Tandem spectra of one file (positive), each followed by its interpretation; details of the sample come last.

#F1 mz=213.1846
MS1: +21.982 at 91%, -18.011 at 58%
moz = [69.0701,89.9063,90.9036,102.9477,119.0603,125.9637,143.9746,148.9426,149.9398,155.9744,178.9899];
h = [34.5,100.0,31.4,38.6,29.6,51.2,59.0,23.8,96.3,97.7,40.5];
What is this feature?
Reads as inorganic or metal-containing ion. Confidence 0.80. It comes off at 14.3 min. CE 40.

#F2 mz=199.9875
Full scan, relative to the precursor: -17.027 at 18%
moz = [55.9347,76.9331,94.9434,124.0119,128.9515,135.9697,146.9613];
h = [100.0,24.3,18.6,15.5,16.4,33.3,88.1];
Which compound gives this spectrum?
Reads as inorganic or metal-containing ion. Confidence 0.80. It comes off at 14.3 min. CE 40.

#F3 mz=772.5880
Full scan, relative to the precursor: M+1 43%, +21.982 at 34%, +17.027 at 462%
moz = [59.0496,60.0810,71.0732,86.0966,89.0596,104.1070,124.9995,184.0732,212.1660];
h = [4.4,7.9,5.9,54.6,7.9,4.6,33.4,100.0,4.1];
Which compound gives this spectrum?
Unknown. It comes off at 14.1 min. CE 40.

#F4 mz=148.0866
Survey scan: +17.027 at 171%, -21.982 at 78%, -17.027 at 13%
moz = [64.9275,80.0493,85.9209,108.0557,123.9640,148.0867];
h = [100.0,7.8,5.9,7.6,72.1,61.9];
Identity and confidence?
Best ion formula, uncertain: C8H10N3+. This scan alone may not settle the call. Some main peaks are unassigned, so the spectrum may be mixed. It comes off at 14.2 min. CE 40.

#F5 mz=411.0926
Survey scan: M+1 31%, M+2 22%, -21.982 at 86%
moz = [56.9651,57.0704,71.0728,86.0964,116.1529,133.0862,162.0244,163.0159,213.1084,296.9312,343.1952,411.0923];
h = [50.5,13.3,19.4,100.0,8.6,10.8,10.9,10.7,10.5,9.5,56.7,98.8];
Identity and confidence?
Not annotated. It comes off at 13.9 min. CE 40.

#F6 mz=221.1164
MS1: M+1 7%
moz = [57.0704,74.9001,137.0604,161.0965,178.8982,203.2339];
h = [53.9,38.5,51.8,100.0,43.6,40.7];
assignment = ["C4H9+","","C8H9O2+ (C5H8O lost)","C11H13O+ (C2H4O2 lost)","",""]
Best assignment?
Ion formula C13H17O3+; adduct and structure open. This scan alone may not settle the call. Confidence 0.93. It comes off at 14.2 min. CE 40.

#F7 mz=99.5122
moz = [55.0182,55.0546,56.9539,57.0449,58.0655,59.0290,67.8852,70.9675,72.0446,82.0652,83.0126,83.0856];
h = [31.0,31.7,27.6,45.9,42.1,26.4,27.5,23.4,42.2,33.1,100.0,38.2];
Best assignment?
No annotation. It comes off at 13.9 min. CE 40.

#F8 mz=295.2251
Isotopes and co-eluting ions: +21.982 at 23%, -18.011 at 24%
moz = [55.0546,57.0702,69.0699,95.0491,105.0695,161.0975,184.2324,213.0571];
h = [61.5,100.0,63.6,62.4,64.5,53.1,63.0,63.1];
assignment = ["C4H7+","C4H9+","C5H9+","C6H7O+","C8H9+","","",""]
What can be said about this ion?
Best ion formula, uncertain: C18H31O3+. This scan alone may not settle the call. Confidence 0.78. It comes off at 14.3 min. CE 40.

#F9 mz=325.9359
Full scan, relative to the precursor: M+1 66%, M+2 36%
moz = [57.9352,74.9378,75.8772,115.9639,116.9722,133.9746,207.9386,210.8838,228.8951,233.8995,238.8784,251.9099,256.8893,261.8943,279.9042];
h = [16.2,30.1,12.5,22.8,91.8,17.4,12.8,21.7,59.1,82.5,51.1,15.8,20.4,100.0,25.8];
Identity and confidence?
Reads as inorganic or metal-containing ion. Confidence 0.80. It comes off at 14.3 min. CE 40.

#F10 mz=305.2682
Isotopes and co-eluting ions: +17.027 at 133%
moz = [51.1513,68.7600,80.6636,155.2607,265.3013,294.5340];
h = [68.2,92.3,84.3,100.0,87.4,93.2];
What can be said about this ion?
Ion formula C17H37O4+; adduct and structure open. This scan alone may not settle the call. Some main peaks are unassigned, so the spectrum may be mixed. It comes off at 14.2 min. CE 40.

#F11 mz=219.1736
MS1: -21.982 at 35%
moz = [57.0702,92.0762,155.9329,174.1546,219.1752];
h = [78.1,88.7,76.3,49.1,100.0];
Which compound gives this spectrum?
Ion formula C15H23O+; adduct and structure open. This scan alone may not settle the call. It comes off at 14.3 min. CE 40.

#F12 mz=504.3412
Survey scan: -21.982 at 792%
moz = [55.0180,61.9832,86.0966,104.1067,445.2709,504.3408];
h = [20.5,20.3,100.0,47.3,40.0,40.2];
assignment = ["C3H3O+","","C5H12N+","C5H14NO+","","precursor"]
Identity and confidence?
Probably LPC O-16:0, C24H52NO6P, as [M+Na]+. Confidence 0.81. It comes off at 13.8 min. CE 40.

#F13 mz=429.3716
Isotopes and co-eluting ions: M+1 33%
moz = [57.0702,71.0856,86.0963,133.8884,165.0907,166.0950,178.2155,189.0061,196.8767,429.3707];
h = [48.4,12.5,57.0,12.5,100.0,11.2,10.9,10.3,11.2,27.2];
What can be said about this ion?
Not annotated. It comes off at 14.2 min. CE 40.

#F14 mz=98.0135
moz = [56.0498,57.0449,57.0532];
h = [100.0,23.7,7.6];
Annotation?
Unassigned. The spectrum may be mixed. It comes off at 14.3 min. CE 40.

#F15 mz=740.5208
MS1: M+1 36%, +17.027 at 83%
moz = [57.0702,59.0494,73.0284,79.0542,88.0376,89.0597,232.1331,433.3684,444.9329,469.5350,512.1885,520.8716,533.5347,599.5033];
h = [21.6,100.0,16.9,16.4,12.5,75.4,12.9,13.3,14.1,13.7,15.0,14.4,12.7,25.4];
assignment = ["C4H9+","C3H7O+","C3H5O2+","C6H7+","","","C14H18NO2+","C28H49O3+","","","","","","C39H67O4+"]
Best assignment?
Probably PE 36:4, C41H74NO8P, as [M+H]+. Confidence 0.71. It comes off at 14.0 min. CE 40.

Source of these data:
Sample origin: Canis lupus familiaris
Instrument: Thermo Q Exactive Orbitrap
Material: serum
This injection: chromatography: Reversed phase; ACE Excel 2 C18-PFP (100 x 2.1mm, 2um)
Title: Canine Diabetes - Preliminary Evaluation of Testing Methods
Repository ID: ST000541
